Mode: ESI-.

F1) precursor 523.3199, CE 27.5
59.0138 5% "C2H3O2-"
65.9136 4%
96.0876 5%
96.9599 12%
204.0113 5%
310.7863 5%
404.2810 5%
423.7575 5%
453.1505 6%
487.3430 100% "C30H47O5-"
523.3182 29% "C30H48ClO5- (precursor)"
-> [M+Cl]- of C30H48O5; best candidate, uncertain: Asiatic Acid, CC1CCC2(C(=O)O)CCC3(C)C(=CCC4C5(C)CC(O)C(O)C(C)(CO)C5CCC43C)C2C1C. (p = 0.52).
Ranked candidates for C30H48O5 [M+Cl]-: Asiatic Acid, CC1CCC2(C(=O)O)CCC3(C)C(=CCC4C5(C)CC(O)C(O)C(C)(CO)C5CCC43C)C2C1C (52%); euscaphic acid, CC1CCC2(C(=O)O)CCC3(C)C(=CCC4C5(C)CC(O)C(O)C(C)(C)C5CCC43C)C2C1(C)O (5%); bayogenin, CC1(C)CCC2(C(=O)O)CCC3(C)C(=CCC4C5(C)CC(O)C(O)C(C)(CO)C5CCC43C)C2C1 (4%); none of these (39%)

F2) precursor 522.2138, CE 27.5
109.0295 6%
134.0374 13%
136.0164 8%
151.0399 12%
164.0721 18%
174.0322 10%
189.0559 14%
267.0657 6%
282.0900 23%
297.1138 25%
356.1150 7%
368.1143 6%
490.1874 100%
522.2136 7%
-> Mass differences fit CH4O to 490.1874. Candidate ion formulas, none certain: C29H32NO8- 0.81. If C29H32NO8-: fragments: 490.1874 C28H28NO7-, 368.1143 C20H18NO6-, 356.1150 C19H18NO6-, 297.1138 C18H17O4-, 267.0657 C16H11O4-, 189.0559 C11H9O3-, 164.0721 C9H10NO2-, 151.0399 C8H7O3-, 109.0295 C6H5O2-.

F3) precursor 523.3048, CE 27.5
78.9590 5% "O3P-"
152.9958 10% "C3H6O5P-"
295.2644 100% "C19H35O2-"
523.3050 49% "C25H48O9P- (precursor)"
-> Tentatively the lipid LPG 19:1 (C25H49O9P, [M-H]-). (p = 0.62).

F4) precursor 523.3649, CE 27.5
91.9905 3%
97.0659 3%
122.0954 3%
123.0817 3%
125.0971 100% "C8H13O-"
187.0973 40% "C9H15O4-"
243.1236 6% "C12H19O5-"
261.1339 5% "C12H21O6-"
277.9349 3%
279.2329 65% "C18H31O2-"
331.4080 3%
370.1241 4%
458.0455 3%
523.3636 65% "C30H51O7- (precursor)"
-> Ion formula probably C30H51O7-.

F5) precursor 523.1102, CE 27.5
59.0139 17% "C2H3O2-"
71.0138 22% "C3H3O2-"
72.9930 37% "C2HO3-"
89.0242 13% "C3H5O3-"
101.0243 15% "C4H5O3-"
135.0447 11% "C8H7O2-"
164.0116 39%
165.0189 14% "C8H5O4-"
179.0350 47% "C9H7O4-"
197.0457 100% "C9H9O5-"
359.0991 12% "C15H19O10-"
361.1671 20%
463.2273 23%
523.1102 88% "C23H23O14- (precursor)"
-> Ion formula probably C23H23O14-. (p = 0.84).

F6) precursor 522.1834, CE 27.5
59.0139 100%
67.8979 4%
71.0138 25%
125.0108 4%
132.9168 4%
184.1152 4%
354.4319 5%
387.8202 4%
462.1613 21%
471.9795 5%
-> Mass differences fit C2H4O2 to 462.1613. By mass alone: 71.0138 C3H3O2-, 59.0139 C2H3O2-.

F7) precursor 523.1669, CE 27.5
85.0295 3%
191.0562 100% "C7H11O6-"
-> Ion formula probably C21H31O15-. (p = 0.62).

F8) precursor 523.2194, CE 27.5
59.0139 14% "C2H3O2-"
71.0139 8% "C3H3O2-"
73.0295 3% "C3H5O2-"
85.0295 5% "C4H5O2-"
89.0244 5% "C3H5O3-"
101.0242 10% "C4H5O3-"
113.0245 4% "C5H5O3-"
122.0374 6% "C7H6O2-•"
165.0556 14% "C9H9O3-"
179.0714 4% "C10H11O3-"
343.1548 2% "C20H23O5-"
346.1424 12% "C19H22O6-•"
361.1663 41% "C20H25O6-"
523.2195 100% "C26H35O11- (precursor)"
-> Tentatively Secoisolariciresinol monoglucoside, COc1cc(CC(CO)C(COC2OC(CO)C(O)C(O)C2O)Cc2ccc(O)c(OC)c2)ccc1O or a related isomer (C26H36O11, [M-H]-). (p = 0.55).
Ranked candidates for C26H36O11 [M-H]-: Secoisolariciresinol monoglucoside, COc1cc(CC(CO)C(COC2OC(CO)C(O)C(O)C2O)Cc2ccc(O)c(OC)c2)ccc1O (55%); none of these (45%)

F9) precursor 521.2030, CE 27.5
59.0137 31% "C2H3O2-"
71.0138 25% "C3H3O2-"
85.0292 12% "C4H5O2-"
101.0244 34% "C4H5O3-"
108.0219 16% "C6H4O2-•"
113.0241 12% "C5H5O3-"
123.0088 56%
123.0447 8% "C7H7O2-"
138.0324 16% "C7H6O3-•"
162.0323 32% "C9H6O3-•"
163.0400 12% "C9H7O3-"
177.0556 35% "C10H9O3-"
461.2397 81%
521.2045 100% "C26H33O11- (precursor)"
-> Ion formula probably C26H33O11-. (p = 0.81).

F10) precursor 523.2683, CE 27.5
78.9590 100% "O3P-"
87.0451 6% "C4H7O2-"
96.9597 2%
131.0349 9% "C5H7O4-"
152.9958 80% "C3H6O5P-"
255.2331 56% "C16H31O2-"
295.2643 91% "C19H35O2-"
391.2283 3%
409.2366 17% "C19H38O7P-"
523.2701 50% "C24H44O10P- (precursor)"
-> Tentatively the lipid PA 21:1;O2 (C24H45O10P, [M-H]-). (p = 0.53).

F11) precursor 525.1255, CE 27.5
81.0346 4% "C5H5O-"
83.0502 4% "C5H7O-"
93.0346 4%
111.0451 47% "C6H7O2-"
119.0500 10% "C8H7O-"
127.0401 100% "C6H7O3-"
137.0241 8% "C7H5O3-"
155.0351 67% "C7H7O4-"
163.0404 18% "C9H7O3-"
191.0563 3%
199.0250 78% "C8H7O6-"
525.1200 9% "C23H25O14- (precursor)"
-> Ion formula probably C23H25O14-. (p = 0.78).

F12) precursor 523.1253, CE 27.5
109.0294 10% "C6H5O2-"
125.0246 3%
137.0244 91% "C7H5O3-"
171.0456 5% "C11H7O2-"
173.0605 7% "C11H9O2-"
207.0293 11% "C10H7O5-"
225.0404 29% "C10H9O6-"
241.0875 3%
243.0663 39% "C14H11O4-"
254.0594 5%
255.0666 34% "C15H11O4-"
267.0668 6% "C16H11O4-"
285.0772 100% "C16H13O5-"
297.0771 45% "C17H13O5-"
-> Ion formula probably C27H23O11-. (p = 0.81).

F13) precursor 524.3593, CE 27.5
59.0137 5% "C2H3O2-"
90.0684 3%
96.0454 22% "C5H6NO-"
107.0509 4% "C7H7O-"
122.0614 4% "C7H8NO-"
124.0769 14% "C7H10NO-"
140.0347 4% "C6H6NO3-"
140.0719 5% "C7H10NO2-"
150.0560 51% "C8H8NO2-"
168.0667 59% "C8H10NO3-"
212.0562 15% "C9H10NO5-"
293.2849 5% "C20H37O-"
506.3485 16% "C29H48NO6-"
524.3586 100% "C29H50NO7- (precursor)"
-> Ion formula probably C29H50NO7-. (p = 0.64).

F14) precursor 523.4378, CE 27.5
101.9191 4%
200.1381 4%
244.0389 5%
253.2160 7%
269.2120 100% "C16H29O3-"
271.2285 20% "C16H31O3-"
323.1458 5%
523.4368 62% "C32H59O5- (precursor)"
-> Ion C32H59O5-, likely [M-H]- of C32H60O5; structure open. (p = 0.72).
Ranked candidates for C32H60O5 [M-H]-: 3-(3-hydroxyhexadec-2-enoyloxy)hexadecanoic acid, CCCCCCCCCCCCCC(O)=CC(=O)OC(CCCCCCCCCCCCC)CC(=O)O (28%); none of these (72%)

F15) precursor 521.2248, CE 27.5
59.0138 39% "C2H3O2-"
71.0137 32% "C3H3O2-"
73.0294 5% "C3H5O2-"
85.0295 6% "C4H5O2-"
89.0246 11% "C3H5O3-"
101.0245 13% "C4H5O3-"
113.0244 10% "C5H5O3-"
115.0401 12% "C5H7O3-"
119.0348 6% "C4H7O4-"
129.0922 20% "C7H13O2-"
139.1129 9% "C9H15O-"
161.0461 8% "C6H9O5-"
201.1134 100% "C10H17O4-"
363.1665 98% "C16H27O9-"
-> Ion formula probably C23H37O13-. (p = 0.79).

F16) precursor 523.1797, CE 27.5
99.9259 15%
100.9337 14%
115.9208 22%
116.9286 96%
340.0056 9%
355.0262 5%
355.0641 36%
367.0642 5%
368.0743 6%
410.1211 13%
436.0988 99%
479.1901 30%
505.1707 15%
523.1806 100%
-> Mass differences fit H2O to 505.1707, CO2 to 479.1901.

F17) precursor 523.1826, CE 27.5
87.0087 40% "C3H3O3-"
165.0190 14% "C8H5O4-"
179.0353 12% "C9H7O4-"
180.0429 41% "C9H8O4-•"
194.0583 21% "C10H10O4-•"
195.0664 100% "C10H11O4-"
209.0822 12% "C11H13O4-"
210.0533 17% "C10H10O5-•"
225.0767 28% "C11H13O5-"
357.0976 8% "C19H17O7-"
372.1213 10% "C20H20O7-•"
387.1450 16% "C21H23O7-"
435.1670 15% "C22H27O9-"
523.1815 61% "C25H31O12- (precursor)"
-> Ion C25H31O12-, likely [M+HCOO]- of C24H30O10; structure open. (p = 0.75).

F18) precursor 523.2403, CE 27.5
71.0137 2%
75.0087 100% "C2H3O3-"
285.0412 2%
300.0644 7%
315.0878 4%
315.1821 3%
345.0982 3%
447.2240 14% "C21H35O10-"
523.2393 7% "C23H39O13- (precursor)"
-> Ion C23H39O13-, likely [M+HCOO]- of C22H38O11; structure open. (p = 0.75).

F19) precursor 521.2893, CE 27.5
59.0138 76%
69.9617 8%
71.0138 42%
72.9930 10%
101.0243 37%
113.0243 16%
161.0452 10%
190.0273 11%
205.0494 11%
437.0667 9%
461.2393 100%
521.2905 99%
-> By mass alone: 113.0243 C5H5O3-, 101.0243 C4H5O3-, 72.9930 C2HO3-, 71.0138 C3H3O2-, 59.0138 C2H3O2-.

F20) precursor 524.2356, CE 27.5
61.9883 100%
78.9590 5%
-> Candidate ion formulas, none certain: C33H35NO3P- 0.13.

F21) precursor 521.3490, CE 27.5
97.0658 6% "C6H9O-"
125.0971 100% "C8H13O-"
169.0869 2%
187.0977 48% "C9H15O4-"
243.1243 11% "C12H19O5-"
261.1351 15% "C12H21O6-"
277.2174 56% "C18H29O2-"
521.3491 64% "C30H49O7- (precursor)"
-> Ion formula probably C30H49O7-.

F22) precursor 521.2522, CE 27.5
57.9337 2%
78.9591 12% "O3P-"
113.0971 18% "C7H13O-"
145.9302 2%
152.9957 42% "C3H6O5P-"
167.1074 3%
179.1087 3% "C11H15O2-"
195.1390 4% "C12H19O2-"
226.8008 2%
293.2129 80% "C18H29O3-"
392.2029 2%
521.2526 100% "C24H42O10P- (precursor)"
-> Tentatively the lipid LPG 18:3;O (C24H43O10P, [M-H]-). (p = 0.87).

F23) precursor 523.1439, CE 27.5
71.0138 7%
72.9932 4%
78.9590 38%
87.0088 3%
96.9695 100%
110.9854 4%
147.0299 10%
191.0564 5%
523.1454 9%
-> Candidate ion formulas, none certain: C17H32O16P- 0.58; C28H29O6P2- 0.34. If C17H32O16P-: fragments: 191.0564 C7H11O6-, 147.0299 C5H7O5-, 96.9695 H2O4P-, 78.9590 O3P-, 71.0138 C3H3O2-.

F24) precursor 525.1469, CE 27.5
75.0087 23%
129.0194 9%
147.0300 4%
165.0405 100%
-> Candidate ion formulas, none certain: C20H29O16- 0.81. If C20H29O16-: main product ions: 165.0405 C5H9O6-, 147.0300 C5H7O5-, 129.0194 C5H5O4-, 75.0087 C2H3O3-.

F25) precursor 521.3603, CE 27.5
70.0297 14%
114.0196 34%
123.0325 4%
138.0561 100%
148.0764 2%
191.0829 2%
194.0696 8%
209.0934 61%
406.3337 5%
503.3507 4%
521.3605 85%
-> Candidate ion formulas, none certain: C29H49N2O6- 0.74. Top candidate: [M-H]- of C29H50N2O6. If C29H49N2O6-: peaks explained: 503.3507 C29H47N2O5-, 406.3337 C25H44NO3-, 209.0934 C10H13N2O3-, 138.0561 C7H8NO2-, 114.0196 C4H4NO3-, 70.0297 C3H4NO-.

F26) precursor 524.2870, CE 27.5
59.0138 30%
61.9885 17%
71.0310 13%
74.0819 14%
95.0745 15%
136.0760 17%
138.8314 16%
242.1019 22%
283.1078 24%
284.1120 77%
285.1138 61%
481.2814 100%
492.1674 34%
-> Mass differences fit HNCO to 481.2814. By mass alone: 59.0138 C2H3O2-.

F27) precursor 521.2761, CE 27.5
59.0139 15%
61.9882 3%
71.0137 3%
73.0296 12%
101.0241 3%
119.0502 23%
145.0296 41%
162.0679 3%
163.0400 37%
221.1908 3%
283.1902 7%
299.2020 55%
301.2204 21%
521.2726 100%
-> By mass alone: 101.0241 C4H5O3-, 73.0296 C3H5O2-, 59.0139 C2H3O2-.

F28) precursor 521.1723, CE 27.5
59.0138 3%
72.9931 10% "C2HO3-"
75.0087 15% "C2H3O3-"
89.0246 4%
123.0451 3%
135.0452 4% "C8H7O2-"
143.0349 4% "C6H7O4-"
161.0454 9% "C6H9O5-"
179.0353 12% "C9H7O4-"
179.0562 100% "C6H11O6-"
197.0457 18% "C9H9O5-"
287.0272 2%
-> Ion formula probably C18H33O17-. (p = 0.67).

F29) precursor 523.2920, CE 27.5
59.0139 100% "C2H3O2-"
71.0137 10% "C3H3O2-"
73.0294 8% "C3H5O2-"
89.0244 8% "C3H5O3-"
101.0243 8% "C4H5O3-"
113.0245 6% "C5H5O3-"
119.0348 3%
463.2718 5% "C26H39O7-"
481.2824 3%
523.2916 28% "C28H43O9- (precursor)"
-> Ion formula probably C28H43O9-. (p = 0.66).
Ranked candidates for C28H44O9 [M-H]-: Xylongoic acid C, CC(=O)OCC1OC(OCCC2(C)CCC3C(=CCC4C(C)(C(=O)O)CCCC34C)C2)C(O)C(O)C1O (8%); CC(=O)OC1C(OCCC2(C)CCC3C(=CCC4C(C)(C(=O)O)CCCC34C)C2)OC(CO)C(O)C1O (in silico) (7%); C=CC(C)(CCC1C(=C)CCC2C(C)(C(=O)O)CCCC12C)OC1OC(CO)C(O)C(O)C1OC(C)=O (in silico) (3%); none of these (82%)

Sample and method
Organism listed for the study: Coptis chinensis
Acquired on: Q Exactive
Title: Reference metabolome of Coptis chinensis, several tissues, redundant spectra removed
